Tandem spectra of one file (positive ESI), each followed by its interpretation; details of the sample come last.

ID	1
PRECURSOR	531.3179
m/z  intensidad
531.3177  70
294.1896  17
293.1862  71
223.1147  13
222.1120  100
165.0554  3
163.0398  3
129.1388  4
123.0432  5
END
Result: Likely Kukoamine A, O=C(CCc1ccc(O)c(O)c1)NCCCNCCCCNCCCNC(=O)CCc1ccc(O)c(O)c1 (C28H42N4O6, [M+H]+). Likely class: Phenols. (p = 0.79). Eluted at 1.8 min.
Possible structures for C28H42N4O6 [M+H]+ (probability): Kukoamine A, O=C(CCc1ccc(O)c(O)c1)NCCCNCCCCNCCCNC(=O)CCc1ccc(O)c(O)c1 0.79; Kukoamine B, NCCCN(CCCCNCCCNC(=O)CCc1ccc(O)c(O)c1)C(=O)CCc1ccc(O)c(O)c1 0.14; something else 0.07
Fragment ions: 123.0432 C7H7O2+ (*Cc1ccc(O)c(O)c1); 129.1388 C7H17N2+; 222.1120 C12H16NO3+ (*CCCNC(=O)CCc1ccc(O)c(O)c1); 293.1862 C16H25N2O3+ (*CCCCNCCCNC(=O)CCc1ccc(O)c(O)c1); 531.3177 C28H43N4O6+ (precursor)

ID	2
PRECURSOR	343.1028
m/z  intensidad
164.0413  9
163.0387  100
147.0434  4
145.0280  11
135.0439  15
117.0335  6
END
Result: [M+H]+ of C15H18O9; a weak lead is Caffeic acid hexoside, O=C(C=Cc1ccc(O)c(O)c1)OC1OC(CO)C(O)C(O)C1O or something close to it. Likely class: Cinnamic acids and derivatives. (p = 0.60). Eluted at 1.8 min.
Possible structures for C15H18O9 [M+H]+ (probability): Caffeic acid hexoside, O=C(C=Cc1ccc(O)c(O)c1)OC1OC(CO)C(O)C(O)C1O 0.60; Caffeic acid 3-glucoside, O=C(O)C=Cc1ccc(O)c(OC2OC(CO)C(O)C(O)C2O)c1 0.04; something else 0.36
Fragment ions: 117.0335 C8H5O+; 135.0439 C8H7O2+; 145.0280 C9H5O2+; 147.0434 C9H7O2+; 163.0387 C9H7O3+

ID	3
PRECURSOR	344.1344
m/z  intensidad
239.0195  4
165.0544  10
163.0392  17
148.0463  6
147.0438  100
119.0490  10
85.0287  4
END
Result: [M+NH4]+ of C15H18O8; a weak lead is Coumaroyl Hexoside, O=C(C=Cc1ccc(O)cc1)OC1OC(CO)C(O)C(O)C1O or something close to it. Likely class: Cinnamic acids and derivatives. (p = 0.56). Eluted at 1.9 min.
Possible structures for C15H18O8 [M+NH4]+ (probability): Coumaroyl Hexoside, O=C(C=Cc1ccc(O)cc1)OC1OC(CO)C(O)C(O)C1O 0.56; O=C(C=Cc1ccccc1O)OC1OC(CO)C(O)C(O)C1O 0.05; O=C(C=Cc1ccc(O)cc1)OCC1OC(O)C(O)C(O)C1O 0.04; O=C(O)C=Cc1ccc(OC2OC(CO)C(O)C(O)C2O)cc1 0.04; something else 0.31
Fragment ions: 119.0490 C8H7O+; 147.0438 C9H7O2+; 163.0392 C9H7O3+; 165.0544 C9H9O3+

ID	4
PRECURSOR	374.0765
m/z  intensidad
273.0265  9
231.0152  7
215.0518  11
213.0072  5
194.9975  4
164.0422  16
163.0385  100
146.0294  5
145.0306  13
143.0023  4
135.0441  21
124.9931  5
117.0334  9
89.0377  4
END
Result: No annotation. Eluted at 2.1 min.

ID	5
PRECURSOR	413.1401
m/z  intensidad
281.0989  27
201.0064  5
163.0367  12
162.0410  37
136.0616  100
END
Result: Likely N6-Threonylcarbamoyladenosine, CC(O)C(NC(=O)Nc1ncnc2c1ncn2C1OC(CO)C(O)C1O)C(=O)O (C15H20N6O8, [M+H]+). Likely class: Purine nucleosides. (p = 0.79). Eluted at 2.3 min.
Possible structures for C15H20N6O8 [M+H]+ (probability): N6-Threonylcarbamoyladenosine, CC(O)C(NC(=O)Nc1ncnc2c1ncn2C1OC(CO)C(O)C1O)C(=O)O 0.79; something else 0.21
Fragment ions: 136.0616 C5H6N5+ protonated adenine; 162.0410 C6H4N5O+; 281.0989 C10H13N6O4+ (*n1cnc2c(NC(=O)NC(C(=O)O)C(C)O)ncnc21)

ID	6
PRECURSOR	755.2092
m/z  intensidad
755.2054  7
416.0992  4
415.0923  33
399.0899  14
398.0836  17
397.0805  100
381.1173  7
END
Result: Candidate ion formulas, none certain: C39H35N2O14+ (score 0.23, explains 100%). Eluted at 2.4 min.

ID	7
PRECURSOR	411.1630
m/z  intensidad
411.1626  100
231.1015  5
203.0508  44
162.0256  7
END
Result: Composition C18H28NaO9+; not identified further. A better scan would help confirm this. Eluted at 2.8 min.

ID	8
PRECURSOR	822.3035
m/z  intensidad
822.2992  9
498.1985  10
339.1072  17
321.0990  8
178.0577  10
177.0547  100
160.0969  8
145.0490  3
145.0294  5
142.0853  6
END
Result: Neutral losses: C12H20O10 to 498.1985. Fragments with one fitting formula: 160.0969 C7H14NO3+. Eluted at 2.9 min.

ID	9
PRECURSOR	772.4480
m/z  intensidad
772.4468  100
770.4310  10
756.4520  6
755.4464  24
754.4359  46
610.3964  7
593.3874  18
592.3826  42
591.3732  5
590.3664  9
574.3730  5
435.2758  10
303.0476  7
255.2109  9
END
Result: Likely formula C39H65NO14 ([M+H]+, ion C39H66NO14+). Likely class: Steroids and steroid derivatives. (p = 0.82). Eluted at 3.6 min.
Fragment ions: 255.2109 C19H27+; 574.3730 C33H52NO7+; 590.3664 C33H52NO8+; 591.3732 C30H55O11+; 592.3826 C33H54NO8+; 610.3964 C33H56NO9+; 754.4359 C39H64NO13+ loss of H2O; 755.4464 C39H65NO13+•; 772.4468 C39H66NO14+ (precursor)

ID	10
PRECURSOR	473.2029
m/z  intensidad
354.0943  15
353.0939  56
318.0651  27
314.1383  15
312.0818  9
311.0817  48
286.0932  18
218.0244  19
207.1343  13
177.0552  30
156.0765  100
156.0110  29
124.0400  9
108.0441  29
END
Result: Composition C22H33O11+; not identified further. A better scan would help confirm this. Much of the strong signal is not assigned to this ion. Eluted at 3.6 min.

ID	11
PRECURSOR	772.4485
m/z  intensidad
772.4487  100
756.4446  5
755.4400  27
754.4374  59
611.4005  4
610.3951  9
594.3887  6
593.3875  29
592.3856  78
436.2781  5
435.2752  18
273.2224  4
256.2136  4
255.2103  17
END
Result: Likely formula C39H65NO14 ([M+H]+, ion C39H66NO14+). Likely class: Steroids and steroid derivatives. (p = 0.84). Eluted at 3.6 min.
Fragment ions: 255.2103 C19H27+; 592.3856 C33H54NO8+; 610.3951 C33H56NO9+; 754.4374 C39H64NO13+ loss of H2O; 772.4487 C39H66NO14+ (precursor)

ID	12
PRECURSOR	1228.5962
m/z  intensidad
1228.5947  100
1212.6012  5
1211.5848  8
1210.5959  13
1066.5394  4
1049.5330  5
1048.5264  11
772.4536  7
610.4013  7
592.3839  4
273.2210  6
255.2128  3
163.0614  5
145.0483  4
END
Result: Likely formula C56H93NO28 ([M+H]+, ion C56H94NO28+). Eluted at 3.6 min.

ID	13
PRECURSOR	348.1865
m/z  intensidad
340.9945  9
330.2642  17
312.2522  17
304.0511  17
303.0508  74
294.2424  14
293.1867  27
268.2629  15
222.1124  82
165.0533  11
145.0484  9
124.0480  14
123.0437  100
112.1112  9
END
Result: Fragments with one fitting formula: 123.0437 C7H7O2+. Eluted at 3.7 min.

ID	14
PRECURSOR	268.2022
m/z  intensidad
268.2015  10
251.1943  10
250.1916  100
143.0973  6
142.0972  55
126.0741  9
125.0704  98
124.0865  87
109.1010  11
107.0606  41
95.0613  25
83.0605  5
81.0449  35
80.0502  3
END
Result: Tentatively CCCCCCCC(=O)NC(CO)Cc1cnc[nH]1 (C14H25N3O2, [M+H]+). Likely class: Fatty Acyls. (p = 0.64). Eluted at 3.7 min.
Possible structures for C14H25N3O2 [M+H]+ (probability): CCCCCCCC(=O)NC(CO)Cc1cnc[nH]1 0.64; something else 0.36
Fragment ions: 81.0449 C4H5N2+; 83.0605 C4H7N2+; 107.0606 C6H7N2+; 109.1010 C8H13+; 124.0865 C6H10N3+; 125.0704 C6H9N2O+; 142.0972 C6H12N3O+; 250.1916 C14H24N3O+ loss of H2O; 268.2015 C14H26N3O2+ (precursor)

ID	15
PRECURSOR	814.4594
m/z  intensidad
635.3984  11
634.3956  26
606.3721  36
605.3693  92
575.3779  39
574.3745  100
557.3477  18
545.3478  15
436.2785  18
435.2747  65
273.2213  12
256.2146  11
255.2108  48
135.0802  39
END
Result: Neutral losses: C6H12O6 to 634.3956. Fragments with one fitting formula: 135.0802 C9H11O+. Eluted at 3.8 min.

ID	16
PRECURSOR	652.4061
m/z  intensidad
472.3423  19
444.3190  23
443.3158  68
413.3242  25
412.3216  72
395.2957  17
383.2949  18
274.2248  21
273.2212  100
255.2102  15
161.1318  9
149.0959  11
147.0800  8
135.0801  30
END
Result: Tentative composition C35H58NO10+. (p = 0.59). Eluted at 3.8 min.
Fragment ions: 135.0801 C9H11O+; 147.0800 C10H11O+; 149.0959 C10H13O+; 161.1318 C12H17+; 255.2102 C19H27+; 273.2212 C19H29O+; 383.2949 C26H39O2+; 412.3216 C27H42NO2+; 443.3158 C28H43O4+; 472.3423 C29H46NO4+

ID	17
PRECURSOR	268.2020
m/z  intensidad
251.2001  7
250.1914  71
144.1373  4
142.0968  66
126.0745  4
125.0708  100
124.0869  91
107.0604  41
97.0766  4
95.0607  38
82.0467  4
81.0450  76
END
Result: Tentatively CCCCCCCC(=O)NC(CO)Cc1cnc[nH]1 (C14H25N3O2, [M+H]+). Likely class: Fatty Acyls. (p = 0.64). Eluted at 3.8 min.
Possible structures for C14H25N3O2 [M+H]+ (probability): CCCCCCCC(=O)NC(CO)Cc1cnc[nH]1 0.64; something else 0.36
Fragment ions: 81.0450 C4H5N2+; 95.0607 C5H7N2+; 97.0766 C5H9N2+; 107.0604 C6H7N2+; 124.0869 C6H10N3+; 125.0708 C6H9N2O+; 142.0968 C6H12N3O+; 144.1373 C8H18NO+; 250.1914 C14H24N3O+ loss of H2O

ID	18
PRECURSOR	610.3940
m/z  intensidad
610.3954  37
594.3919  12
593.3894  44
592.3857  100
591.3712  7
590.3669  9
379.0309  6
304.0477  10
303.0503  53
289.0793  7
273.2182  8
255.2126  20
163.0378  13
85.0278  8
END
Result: Likely formula C33H55NO9 ([M+H]+, ion C33H56NO9+). Likely class: Steroids and steroid derivatives. (p = 0.88). Eluted at 3.9 min.
Possible structures for C33H55NO9 [M+H]+ (probability): CC1C2C(CC3C4CCC5CC(OC6OC(CO)C(O)C(O)C6O)CCC5(C)C4CCC32C)OC12NCC(CO)CC2O (in silico) 0.18; something else 0.82
Fragment ions: 85.0278 C4H5O2+; 163.0378 C9H7O3+; 303.0503 C15H11O7+; 592.3857 C33H54NO8+ loss of H2O; 610.3954 C33H56NO9+ (precursor)

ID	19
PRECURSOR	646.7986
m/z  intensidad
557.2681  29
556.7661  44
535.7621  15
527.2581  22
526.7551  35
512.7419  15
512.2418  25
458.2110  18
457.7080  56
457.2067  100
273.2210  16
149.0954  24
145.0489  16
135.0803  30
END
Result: Fragments with one fitting formula: 135.0803 C9H11O+. Eluted at 3.9 min.

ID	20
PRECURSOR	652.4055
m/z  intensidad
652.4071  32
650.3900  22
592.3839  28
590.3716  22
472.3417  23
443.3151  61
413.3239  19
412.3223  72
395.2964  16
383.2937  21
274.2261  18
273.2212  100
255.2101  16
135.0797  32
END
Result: Tentative composition C35H58NO10+. (p = 0.59). Eluted at 3.9 min.
Fragment ions: 135.0797 C9H11O+; 255.2101 C19H27+; 273.2212 C19H29O+; 383.2937 C26H39O2+; 443.3151 C28H43O4+; 472.3417 C29H46NO4+; 592.3839 C33H54NO8+ loss of C2H4O2; 652.4071 C35H58NO10+ (precursor)

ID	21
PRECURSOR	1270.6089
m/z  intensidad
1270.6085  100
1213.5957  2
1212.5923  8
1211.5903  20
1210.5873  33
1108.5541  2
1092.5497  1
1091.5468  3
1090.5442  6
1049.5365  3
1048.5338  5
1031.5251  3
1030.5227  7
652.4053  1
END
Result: Likely formula C58H95NO29 ([M+H]+, ion C58H96NO29+). Likely class: Steroids and steroid derivatives. (p = 0.89). Eluted at 4.0 min.
Possible structures for C58H95NO29 [M+H]+ (probability): Esculeoside A, CC(=O)OC1CC(COC2OC(CO)C(O)C(O)C2O)CNC12OC1CC3C4CCC5CC(OC6OC(CO)C(OC7OC(CO)C(O)C(OC8OCC(O)C(O)C8O)C7OC7OC(CO)C(O)C(O)C7O)C(O)C6O)CCC5(C)C4CCC3(C)C1C2C 0.47; CC(=O)OC1C(OC2OC(CO)C(O)C(O)C2O)C(C)CNC12OC1CC3C4CCC5CC(OC6OC(CO)C(OC7OC(CO)C(O)C(OC8OCC(O)C(O)C8O)C7OC7OC(CO)C(O)C(O)C7O)C(O)C6O)CCC5(C)C4CCC3(C)C1C2C 0.09; CC(=O)OC1CC(COC2OC(CO)C(O)C(O)C2O)CNC12OC1CC3C4CCC5CC(OC6OC(CO)C(OC7OC(CO)C(OC8OCC(O)C(O)C8O)C(O)C7OC7OC(CO)C(O)C(O)C7O)C(O)C6O)CCC5(C)C4CCC3(C)C1C2C 0.09; CC(=O)OC1CC(COC2OC(CO)C(O)C(O)C2O)CNC12OC1CC3C4CCC5CC(OC6OC(CO)C(OC7OC(CO)C(O)C(O)C7OC7OC(CO)C(O)C(OC8OCC(O)C(O)C8O)C7O)C(O)C6O)CCC5(C)C4CCC3(C)C1C2C 0.06; something else 0.29
Fragment ions: 1031.5251 C47H83O24+; 1049.5365 C47H85O25+; 1090.5442 C52H84NO23+; 1091.5468 C49H87O26+; 1108.5541 C52H86NO24+; 1210.5873 C56H92NO27+ loss of C2H4O2; 1211.5903 C56H93NO27+•; 1270.6085 C58H96NO29+ (precursor)

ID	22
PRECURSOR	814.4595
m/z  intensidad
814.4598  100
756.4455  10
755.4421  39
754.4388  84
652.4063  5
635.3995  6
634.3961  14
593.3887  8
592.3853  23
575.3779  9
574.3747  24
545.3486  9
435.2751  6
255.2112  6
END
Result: Neutral losses: C2H4O2 to 754.4388, C6H12O6 to 634.3961. Eluted at 4.0 min.

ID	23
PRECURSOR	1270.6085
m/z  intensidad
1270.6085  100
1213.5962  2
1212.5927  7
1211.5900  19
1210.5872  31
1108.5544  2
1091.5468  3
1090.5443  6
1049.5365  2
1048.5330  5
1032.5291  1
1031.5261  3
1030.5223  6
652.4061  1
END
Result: Likely formula C58H95NO29 ([M+H]+, ion C58H96NO29+). Likely class: Steroids and steroid derivatives. (p = 0.89). Eluted at 4.0 min.
Possible structures for C58H95NO29 [M+H]+ (probability): Esculeoside A, CC(=O)OC1CC(COC2OC(CO)C(O)C(O)C2O)CNC12OC1CC3C4CCC5CC(OC6OC(CO)C(OC7OC(CO)C(O)C(OC8OCC(O)C(O)C8O)C7OC7OC(CO)C(O)C(O)C7O)C(O)C6O)CCC5(C)C4CCC3(C)C1C2C 0.47; CC(=O)OC1C(OC2OC(CO)C(O)C(O)C2O)C(C)CNC12OC1CC3C4CCC5CC(OC6OC(CO)C(OC7OC(CO)C(O)C(OC8OCC(O)C(O)C8O)C7OC7OC(CO)C(O)C(O)C7O)C(O)C6O)CCC5(C)C4CCC3(C)C1C2C 0.09; CC(=O)OC1CC(COC2OC(CO)C(O)C(O)C2O)CNC12OC1CC3C4CCC5CC(OC6OC(CO)C(OC7OC(CO)C(OC8OCC(O)C(O)C8O)C(O)C7OC7OC(CO)C(O)C(O)C7O)C(O)C6O)CCC5(C)C4CCC3(C)C1C2C 0.09; CC(=O)OC1CC(COC2OC(CO)C(O)C(O)C2O)CNC12OC1CC3C4CCC5CC(OC6OC(CO)C(OC7OC(CO)C(O)C(O)C7OC7OC(CO)C(O)C(OC8OCC(O)C(O)C8O)C7O)C(O)C6O)CCC5(C)C4CCC3(C)C1C2C 0.06; something else 0.29
Fragment ions: 1030.5223 C50H80NO21+; 1031.5261 C47H83O24+; 1048.5330 C50H82NO22+; 1049.5365 C47H85O25+; 1090.5443 C52H84NO23+; 1091.5468 C49H87O26+; 1108.5544 C52H86NO24+; 1210.5872 C56H92NO27+ loss of C2H4O2; 1211.5900 C56H93NO27+•; 1270.6085 C58H96NO29+ (precursor)

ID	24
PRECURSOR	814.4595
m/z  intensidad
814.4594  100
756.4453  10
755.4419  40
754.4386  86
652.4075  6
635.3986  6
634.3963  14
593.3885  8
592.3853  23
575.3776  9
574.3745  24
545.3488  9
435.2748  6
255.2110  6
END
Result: Neutral losses: C2H4O2 to 754.4386, C6H12O6 to 634.3963. Eluted at 4.0 min.

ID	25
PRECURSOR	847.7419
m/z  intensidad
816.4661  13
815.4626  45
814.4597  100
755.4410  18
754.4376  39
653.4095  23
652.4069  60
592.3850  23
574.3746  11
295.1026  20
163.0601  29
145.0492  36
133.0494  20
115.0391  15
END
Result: Fragments with one fitting formula: 163.0601 C6H11O5+, 145.0492 C6H9O4+, 133.0494 C5H9O4+, 115.0391 C5H7O3+. Possible markers: 163.0601 (hexose oxonium). Eluted at 4.0 min.

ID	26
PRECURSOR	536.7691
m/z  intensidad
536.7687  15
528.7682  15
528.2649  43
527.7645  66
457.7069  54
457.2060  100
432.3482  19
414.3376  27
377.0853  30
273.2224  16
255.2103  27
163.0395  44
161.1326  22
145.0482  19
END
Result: Fragments with one fitting formula: 161.1326 C12H17+. Eluted at 4.1 min.

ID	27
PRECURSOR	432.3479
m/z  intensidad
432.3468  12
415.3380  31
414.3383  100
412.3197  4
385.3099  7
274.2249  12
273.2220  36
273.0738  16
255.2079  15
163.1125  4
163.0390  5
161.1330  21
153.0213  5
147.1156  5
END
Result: Composition C27H46NO3+; not identified further. A better scan would help confirm this. Eluted at 4.1 min.

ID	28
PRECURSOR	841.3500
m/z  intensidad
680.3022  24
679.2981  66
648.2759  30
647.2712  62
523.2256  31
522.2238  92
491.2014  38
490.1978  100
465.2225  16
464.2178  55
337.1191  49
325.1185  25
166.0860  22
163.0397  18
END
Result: Likely formula C41H52N4O15 ([M+H]+, ion C41H53N4O15+). (p = 0.71). Eluted at 4.1 min.
Possible structures for C41H52N4O15 [M+H]+ (probability): COC(=O)C1C(=O)c2c([nH]c(Cc3[nH]c(C=O)c(C)c3CCOC3OC(CO)C(O)C(O)C3O)c2C)C1c1[nH]c(CC2NC(=O)C(C(O)CO)=C2C)c(C)c1CCC(=O)O 0.28; something else 0.72
Fragment ions: 163.0397 C9H7O3+; 166.0860 C9H12NO2+; 325.1185 C18H17N2O4+; 337.1191 C7H21N4O11+; 464.2178 C26H30N3O5+; 522.2238 C28H32N3O7+

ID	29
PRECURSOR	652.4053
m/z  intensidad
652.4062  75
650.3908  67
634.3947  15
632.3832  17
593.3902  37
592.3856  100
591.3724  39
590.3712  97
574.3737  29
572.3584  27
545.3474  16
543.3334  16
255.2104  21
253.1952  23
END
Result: Likely formula C35H57NO10 ([M+H]+, ion C35H58NO10+). A better scan would help confirm this. (p = 0.80). Eluted at 4.1 min.
Possible structures for C35H57NO10 [M+H]+ (probability): CC(=O)OC1CC(CO)CNC12OC1CC3C4CCC5CC(OC6OC(CO)C(O)C(O)C6O)CCC5(C)C4CCC3(C)C1C2C (in silico) 0.15; something else 0.85
Fragment ions: 253.1952 C19H25+; 255.2104 C19H27+; 545.3474 C32H49O7+; 572.3584 C33H50NO7+ loss of C2H8O3; 574.3737 C33H52NO7+ loss of C2H6O3; 592.3856 C33H54NO8+ loss of C2H4O2; 634.3947 C35H56NO9+ loss of H2O; 652.4062 C35H58NO10+ (precursor)

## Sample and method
Source given for the study: food metagenome
Mass spectrometer: maXis
Study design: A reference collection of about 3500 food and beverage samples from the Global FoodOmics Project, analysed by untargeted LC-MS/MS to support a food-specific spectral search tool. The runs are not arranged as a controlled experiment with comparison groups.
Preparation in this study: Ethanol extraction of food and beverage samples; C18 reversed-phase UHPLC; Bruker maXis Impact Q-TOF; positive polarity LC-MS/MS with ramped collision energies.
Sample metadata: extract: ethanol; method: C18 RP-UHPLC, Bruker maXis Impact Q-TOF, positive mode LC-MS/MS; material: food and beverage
Project: Global Foodomics dataset 3500
Accession: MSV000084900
